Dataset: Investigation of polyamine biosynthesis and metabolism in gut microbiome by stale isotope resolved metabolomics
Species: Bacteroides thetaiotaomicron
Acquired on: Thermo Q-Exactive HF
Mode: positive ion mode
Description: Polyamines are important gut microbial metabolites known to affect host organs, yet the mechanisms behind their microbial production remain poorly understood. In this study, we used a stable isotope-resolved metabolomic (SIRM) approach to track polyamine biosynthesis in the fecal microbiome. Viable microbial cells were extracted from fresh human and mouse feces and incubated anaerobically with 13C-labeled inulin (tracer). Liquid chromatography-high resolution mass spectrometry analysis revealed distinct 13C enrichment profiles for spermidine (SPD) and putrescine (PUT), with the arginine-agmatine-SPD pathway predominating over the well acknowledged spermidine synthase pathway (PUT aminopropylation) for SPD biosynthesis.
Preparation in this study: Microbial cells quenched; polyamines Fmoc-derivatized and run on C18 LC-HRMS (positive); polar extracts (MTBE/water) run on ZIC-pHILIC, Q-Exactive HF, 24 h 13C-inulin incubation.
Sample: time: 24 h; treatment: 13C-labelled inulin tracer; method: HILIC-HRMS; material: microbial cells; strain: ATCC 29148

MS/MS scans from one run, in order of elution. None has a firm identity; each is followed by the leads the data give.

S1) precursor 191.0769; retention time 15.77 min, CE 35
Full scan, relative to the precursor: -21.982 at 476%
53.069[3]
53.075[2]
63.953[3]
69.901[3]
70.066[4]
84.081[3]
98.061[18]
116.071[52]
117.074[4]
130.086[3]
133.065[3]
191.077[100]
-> No confident match or formula.

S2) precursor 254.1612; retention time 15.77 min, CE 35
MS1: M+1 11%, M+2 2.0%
98.061[1]
125.071[3]
166.134[2]
167.118[9] (C9H15N2O+ loss of C2H5N3O)
194.129[18] (C10H16N3O+ loss of CH4N2O)
195.113[100] (C10H15N2O2+ loss of CH5N3)
196.117[4]
212.140[1]
237.135[6] (C11H17N4O2+ loss of NH3)
254.161[73] (C11H20N5O2+ (precursor))
-> [M+H]+ of C11H19N5O2; a weak lead is Verpacamide A, NC(N)=NCCCC1NC(=O)C2CCCN2C1=O or something close to it. Likely class: Carboxylic acids and derivatives. Estimated probability 0.60.
Structure candidates for C11H19N5O2 [M+H]+, most likely first: Verpacamide A, NC(N)=NCCCC1NC(=O)C2CCCN2C1=O: 0.60; none of these: 0.40

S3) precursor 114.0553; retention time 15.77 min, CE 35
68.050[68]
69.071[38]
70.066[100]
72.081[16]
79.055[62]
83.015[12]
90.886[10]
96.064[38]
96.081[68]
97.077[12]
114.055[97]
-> Ion C5H8NO2+, likely [M+H]+ of C5H7NO2; structure open. The spectrum may be mixed.

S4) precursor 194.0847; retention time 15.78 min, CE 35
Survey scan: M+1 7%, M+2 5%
59.050[2]
66.933[1]
70.066[2]
71.074[4]
72.082[54] (C4H10N+)
73.085[1]
123.011[26] (C3H7O3S+ loss of C4H9N)
135.044[10]
141.022[1]
147.081[3]
149.024[2]
163.039[3]
167.118[1]
194.085[100] (C7H16NO3S+ (precursor))
-> [M+H-H2O]+ of C7H17NO4S; a weak lead is 3-[2-hydroxypropyl(methyl)amino]propane-1-sulfonic acid, CC(O)CN(C)CCCS(=O)(=O)O or something close to it. Estimated probability 0.50.
Structure candidates for C7H17NO4S [M+H-H2O]+, most likely first: 3-[2-hydroxypropyl(methyl)amino]propane-1-sulfonic acid, CC(O)CN(C)CCCS(=O)(=O)O: 0.27; C[N+](C)(CCO)CCCS(=O)(=O)[O-]: 0.03; none of these: 0.70

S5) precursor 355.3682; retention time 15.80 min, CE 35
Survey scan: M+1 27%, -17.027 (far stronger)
69.071[64] (C5H9+)
71.086[34] (C5H11+)
81.071[31] (C6H9+)
83.086[48] (C6H11+)
91.029[30]
91.058[33]
97.102[45] (C7H13+)
100.076[33] (C5H10NO+)
121.102[32] (C9H13+)
135.117[43] (C10H15+)
149.133[39] (C11H17+)
303.305[38]
304.862[48]
338.342[100]
-> Ion formula probably C22H47N2O+. Estimated probability 0.82.

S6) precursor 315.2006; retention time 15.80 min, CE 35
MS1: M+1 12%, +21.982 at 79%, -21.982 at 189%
75.875[9]
130.065[22] (C9H8N+)
135.885[9]
169.095[100] (C6H14N2NaO2+)
182.235[9]
197.841[8]
212.095[15]
219.956[9]
225.044[11]
304.866[10]
-> Composition C12H28N4NaO4+; not identified further. This scan alone may not settle the call. Estimated probability 0.95.

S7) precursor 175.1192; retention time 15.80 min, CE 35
60.057[56]
70.066[64] (C4H8N+)
77.055[6]
88.022[7]
95.061[70] (C5H7N2+ loss of CH8N2O2)
116.071[64] (C5H10NO2+ loss of CH5N3)
125.903[6]
130.032[7]
130.098[22] (C5H12N3O+ loss of CH3NO)
132.081[7]
158.093[26] (C6H12N3O2+ loss of NH3)
166.136[6]
175.119[100] (C6H15N4O2+ (precursor))
-> Tentatively Arginine, NC(N)=NCCCC(N)C(=O)O (C6H14N4O2, [M+H]+). Likely class: Carboxylic acids and derivatives. Estimated probability 0.67.
Structure candidates for C6H14N4O2 [M+H]+, most likely first: Arginine, NC(N)=NCCCC(N)C(=O)O: 0.67; none of these: 0.33

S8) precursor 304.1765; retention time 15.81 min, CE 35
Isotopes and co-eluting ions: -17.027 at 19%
76.082[6]
81.071[6] (C6H9+)
113.060[30] (C6H9O2+)
120.081[7] (C8H10N+)
121.102[7] (C9H13+)
175.087[10] (C10H11N2O+)
206.813[7]
213.124[8]
217.134[33] (C13H17N2O+ loss of C2H5N3O)
240.146[8] (C10H18N5O2+ loss of C5H4)
241.928[6]
245.129[100] (C14H17N2O2+ loss of CH5N3)
287.151[15] (C15H19N4O2+ loss of NH3)
304.177[79] (C15H22N5O2+ (precursor))
-> Likely N=C(N)NCCCC1NC(=O)C(Cc2ccccc2)NC1=O or a close isomer (C15H21N5O2, [M+H]+). Likely class: Carboxylic acids and derivatives. This scan alone may not settle the call. Estimated probability 0.71.
Structure candidates for C15H21N5O2 [M+H]+, most likely first: N=C(N)NCCCC1NC(=O)C(Cc2ccccc2)NC1=O: 0.71; none of these: 0.29
